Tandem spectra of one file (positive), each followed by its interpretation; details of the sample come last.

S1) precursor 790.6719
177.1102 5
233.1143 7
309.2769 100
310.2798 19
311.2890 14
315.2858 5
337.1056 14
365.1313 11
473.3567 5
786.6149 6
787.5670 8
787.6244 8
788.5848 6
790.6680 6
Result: Best ion formula, uncertain: C45H92NO9+. Another ion of the same compound would help confirm this. tR 10.3 min.
Peak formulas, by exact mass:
m/z 309.2769 C20H37O2+
m/z 790.6680 C45H92NO9+ (precursor)

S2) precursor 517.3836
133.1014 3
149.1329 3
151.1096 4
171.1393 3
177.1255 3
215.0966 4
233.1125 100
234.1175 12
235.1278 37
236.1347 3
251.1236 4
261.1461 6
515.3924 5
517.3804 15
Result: Best ion formula, uncertain: C30H54NaO5+. Another ion of the same compound would help confirm this. tR 10.3 min.

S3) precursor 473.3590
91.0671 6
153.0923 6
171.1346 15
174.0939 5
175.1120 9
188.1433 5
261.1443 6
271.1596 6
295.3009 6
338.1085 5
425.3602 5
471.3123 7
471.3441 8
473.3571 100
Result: Best ion formula, uncertain: C28H50NaO4+. Another ion of the same compound would help confirm this. tR 10.3 min.

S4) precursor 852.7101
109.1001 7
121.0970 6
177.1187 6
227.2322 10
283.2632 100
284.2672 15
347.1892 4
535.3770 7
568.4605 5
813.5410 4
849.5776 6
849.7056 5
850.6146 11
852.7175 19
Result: Fragments with one fitting formula: 121.0970 C4H13N2O2+, 109.1001 C8H13+. tR 10.4 min.

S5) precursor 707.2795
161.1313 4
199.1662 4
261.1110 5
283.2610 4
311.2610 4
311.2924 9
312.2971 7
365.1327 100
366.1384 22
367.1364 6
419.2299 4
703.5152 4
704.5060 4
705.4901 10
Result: Best ion formula, uncertain: C40H44NaO10+. This scan alone may not settle the call. tR 10.4 min.
Peak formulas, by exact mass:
m/z 261.1110 C15H17O4+
m/z 365.1327 C29H17+

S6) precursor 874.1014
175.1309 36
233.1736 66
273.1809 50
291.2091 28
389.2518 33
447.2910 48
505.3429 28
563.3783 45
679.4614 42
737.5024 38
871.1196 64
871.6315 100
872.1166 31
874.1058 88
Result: No annotation. tR 10.4 min.

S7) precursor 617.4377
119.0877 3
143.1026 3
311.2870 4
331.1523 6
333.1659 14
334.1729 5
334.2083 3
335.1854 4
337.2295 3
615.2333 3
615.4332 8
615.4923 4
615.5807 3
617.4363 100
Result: Best ion formula, uncertain: C35H62NaO7+. tR 10.4 min.

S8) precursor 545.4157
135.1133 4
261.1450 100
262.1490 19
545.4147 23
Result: Best ion formula, uncertain: C32H58NaO5+. tR 10.4 min.
Peak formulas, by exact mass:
m/z 261.1450 C14H22NaO3+
m/z 545.4147 C32H58NaO5+ (precursor)

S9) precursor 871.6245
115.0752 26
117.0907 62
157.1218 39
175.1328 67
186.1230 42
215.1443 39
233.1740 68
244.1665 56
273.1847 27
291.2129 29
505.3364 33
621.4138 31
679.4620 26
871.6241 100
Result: Fragments with one fitting formula: 117.0907 C6H13O2+, 115.0752 C6H11O2+. tR 10.5 min.

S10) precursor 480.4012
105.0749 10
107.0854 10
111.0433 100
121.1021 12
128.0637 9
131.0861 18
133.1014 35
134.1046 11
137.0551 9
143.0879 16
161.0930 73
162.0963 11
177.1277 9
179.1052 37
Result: C29H54NO4+; most likely C29H50O4 as [M+NH4]+. No structure assigned. This scan alone may not settle the call. tR 10.5 min.
Peak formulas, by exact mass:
m/z 107.0854 C8H11+
m/z 111.0433 C6H7O2+
m/z 131.0861 C10H11+
m/z 133.1014 C10H13+
m/z 177.1277 C12H17O+
m/z 179.1052 C11H15O2+

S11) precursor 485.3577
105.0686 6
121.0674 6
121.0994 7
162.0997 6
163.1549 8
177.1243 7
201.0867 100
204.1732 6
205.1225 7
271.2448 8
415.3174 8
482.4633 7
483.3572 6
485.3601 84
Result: Best ion formula, uncertain: C29H50NaO4+. Another ion of the same compound would help confirm this. tR 10.5 min.

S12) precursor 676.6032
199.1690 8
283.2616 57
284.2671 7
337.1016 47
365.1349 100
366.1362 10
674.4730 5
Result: Best ion formula, uncertain: C39H82NO7+. tR 10.6 min.

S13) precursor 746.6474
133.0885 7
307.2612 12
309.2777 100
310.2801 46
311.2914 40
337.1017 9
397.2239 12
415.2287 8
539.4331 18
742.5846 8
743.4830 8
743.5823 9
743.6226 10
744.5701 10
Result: Best ion formula, uncertain: C43H88NO8+. Another ion of the same compound would help confirm this. tR 10.6 min.

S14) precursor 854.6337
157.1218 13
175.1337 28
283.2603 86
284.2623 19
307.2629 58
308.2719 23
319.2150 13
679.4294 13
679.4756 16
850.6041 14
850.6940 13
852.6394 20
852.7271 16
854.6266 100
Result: Fragments with one fitting formula: 157.1218 C9H17O2+. tR 10.6 min.

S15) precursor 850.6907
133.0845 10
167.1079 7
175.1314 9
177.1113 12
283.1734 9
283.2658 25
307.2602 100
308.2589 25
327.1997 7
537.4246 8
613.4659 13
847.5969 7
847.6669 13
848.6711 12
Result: Best ion formula, uncertain: C54H92NO6+. tR 10.6 min.

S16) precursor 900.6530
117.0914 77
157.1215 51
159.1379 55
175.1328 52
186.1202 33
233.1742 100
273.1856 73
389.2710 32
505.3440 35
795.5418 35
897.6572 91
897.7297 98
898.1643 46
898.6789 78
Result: Fragments with one fitting formula: 159.1379 C9H19O2+, 117.0914 C6H13O2+. tR 10.7 min.

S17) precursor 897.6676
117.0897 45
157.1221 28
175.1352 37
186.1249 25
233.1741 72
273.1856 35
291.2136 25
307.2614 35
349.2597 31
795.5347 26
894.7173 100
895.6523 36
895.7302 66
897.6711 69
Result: Fragments with one fitting formula: 157.1221 C9H17O2+. tR 10.7 min.

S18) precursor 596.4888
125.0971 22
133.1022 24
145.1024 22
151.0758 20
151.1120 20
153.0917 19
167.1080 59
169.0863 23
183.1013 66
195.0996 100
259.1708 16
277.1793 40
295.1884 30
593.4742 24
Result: Best ion formula, uncertain: C35H66NO6+. This scan alone may not settle the call. tR 10.8 min.

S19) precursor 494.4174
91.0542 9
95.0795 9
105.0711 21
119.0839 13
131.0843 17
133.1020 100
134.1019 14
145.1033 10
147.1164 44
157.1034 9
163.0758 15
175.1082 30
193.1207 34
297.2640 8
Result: Best ion formula, uncertain: C30H56NO4+. This scan alone may not settle the call. tR 10.8 min.

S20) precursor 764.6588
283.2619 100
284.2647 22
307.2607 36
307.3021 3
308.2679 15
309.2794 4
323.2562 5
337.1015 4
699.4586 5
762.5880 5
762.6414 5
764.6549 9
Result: Best ion formula, uncertain: C43H90NO9+. tR 10.8 min.
Peak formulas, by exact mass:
m/z 283.2619 C18H35O2+
m/z 307.2607 C20H35O2+
m/z 309.2794 C20H37O2+
m/z 323.2562 C20H35O3+
m/z 764.6549 C43H90NO9+ (precursor)
Candidates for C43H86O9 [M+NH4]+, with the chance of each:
0.48 CCCCCCCCCCCCCCCC(=O)OCCOCCOCCOCCOCCOCCOCCOCCCCCCCCCCCCC
0.52 not listed

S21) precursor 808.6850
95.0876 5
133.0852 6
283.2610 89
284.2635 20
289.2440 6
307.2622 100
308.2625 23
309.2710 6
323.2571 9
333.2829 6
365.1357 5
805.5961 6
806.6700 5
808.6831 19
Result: [M+NH4]+ of C45H90O10; probably CCCCCCCCCCCCCCCC(=O)OCCOCCOCCOCCOCCOCCOCCOCCOCCCCCCCCCCCCC or a near isomer. tR 10.8 min.
Peak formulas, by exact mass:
m/z 283.2610 C18H35O2+
m/z 307.2622 C20H35O2+
m/z 323.2571 C20H35O3+
m/z 808.6831 C45H94NO10+ (precursor)
Candidates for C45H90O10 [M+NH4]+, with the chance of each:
0.70 CCCCCCCCCCCCCCCC(=O)OCCOCCOCCOCCOCCOCCOCCOCCOCCCCCCCCCCCCC
0.30 not listed

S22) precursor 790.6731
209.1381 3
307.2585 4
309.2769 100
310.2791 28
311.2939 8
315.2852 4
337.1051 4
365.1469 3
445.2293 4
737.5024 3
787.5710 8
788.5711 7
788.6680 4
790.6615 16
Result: Best ion formula, uncertain: C45H92NO9+. tR 10.8 min.
Peak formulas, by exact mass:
m/z 309.2769 C20H37O2+
m/z 311.2939 C20H39O2+
Candidates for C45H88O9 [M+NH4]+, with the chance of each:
0.13 CCCCCCCCC=CCCCCCCCC(=O)OCCOCCOCCOCCOCCOCCOCCOCCCCCCCCCCCCC (in silico)
0.87 not listed

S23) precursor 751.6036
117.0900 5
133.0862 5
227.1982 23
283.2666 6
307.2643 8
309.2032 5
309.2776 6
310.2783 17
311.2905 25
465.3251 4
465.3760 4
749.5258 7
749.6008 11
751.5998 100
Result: Fragments with one fitting formula: 133.0862 C6H13O3+. Often a marker: 133.0862 (polyethylene glycol unit); isomers are possible. tR 10.9 min.

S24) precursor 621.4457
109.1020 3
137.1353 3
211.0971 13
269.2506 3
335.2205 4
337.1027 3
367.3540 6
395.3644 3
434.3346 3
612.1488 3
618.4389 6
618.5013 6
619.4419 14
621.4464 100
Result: Best ion formula, uncertain: C38H62NaO5+. Another ion of the same compound would help confirm this. tR 10.9 min.

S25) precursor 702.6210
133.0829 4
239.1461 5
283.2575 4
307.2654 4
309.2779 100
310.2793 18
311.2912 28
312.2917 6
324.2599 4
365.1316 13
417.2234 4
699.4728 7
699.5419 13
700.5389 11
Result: Best ion formula, uncertain: C41H84NO7+. tR 10.9 min.
Peak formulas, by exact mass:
m/z 309.2779 C20H37O2+

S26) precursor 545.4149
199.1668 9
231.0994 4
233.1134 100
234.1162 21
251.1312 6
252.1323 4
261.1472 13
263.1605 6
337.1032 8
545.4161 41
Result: C32H58NaO5+; most likely C32H58O5 as [M+Na]+. No structure assigned. This scan alone may not settle the call. tR 10.9 min.
Peak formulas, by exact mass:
m/z 231.0994 C12H16NaO3+
m/z 233.1134 C12H18NaO3+
m/z 261.1472 C16H21O3+
m/z 263.1605 C14H24NaO3+
m/z 545.4161 C32H58NaO5+ (precursor)

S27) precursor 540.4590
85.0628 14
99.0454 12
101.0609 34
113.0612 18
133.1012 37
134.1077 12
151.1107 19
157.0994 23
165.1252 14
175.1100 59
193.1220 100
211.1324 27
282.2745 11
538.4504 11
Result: Fragments with one fitting formula: 133.1012 C10H13+. tR 10.9 min.

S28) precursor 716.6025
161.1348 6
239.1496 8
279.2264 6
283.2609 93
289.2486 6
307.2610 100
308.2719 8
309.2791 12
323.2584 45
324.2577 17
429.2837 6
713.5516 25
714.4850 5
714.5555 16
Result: Best ion formula, uncertain: C41H82NO8+. tR 11.0 min.
Peak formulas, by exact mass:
m/z 283.2609 C18H35O2+
m/z 307.2610 C20H35O2+
m/z 309.2791 C20H37O2+
m/z 323.2584 C20H35O3+

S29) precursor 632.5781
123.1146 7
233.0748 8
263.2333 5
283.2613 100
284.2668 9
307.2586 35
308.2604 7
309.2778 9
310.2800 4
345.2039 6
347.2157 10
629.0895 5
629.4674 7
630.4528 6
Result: C37H78NO6+; most likely C37H74O6 as [M+NH4]+. No structure assigned. This scan alone may not settle the call. tR 11.0 min.
Peak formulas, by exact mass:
m/z 283.2613 C18H35O2+
m/z 309.2778 C20H37O2+
Candidates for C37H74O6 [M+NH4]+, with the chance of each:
0.45 CCCCCCCCCCCCCCCC(=O)OCCOCCOCCOCCOCCCCCCCCCCCCC
0.55 not listed

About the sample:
Species: Homo sapiens
Mass spectrometer: maXis
Study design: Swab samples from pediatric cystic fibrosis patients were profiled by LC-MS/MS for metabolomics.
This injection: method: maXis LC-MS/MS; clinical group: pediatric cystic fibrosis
Study: Pediatric CF samples
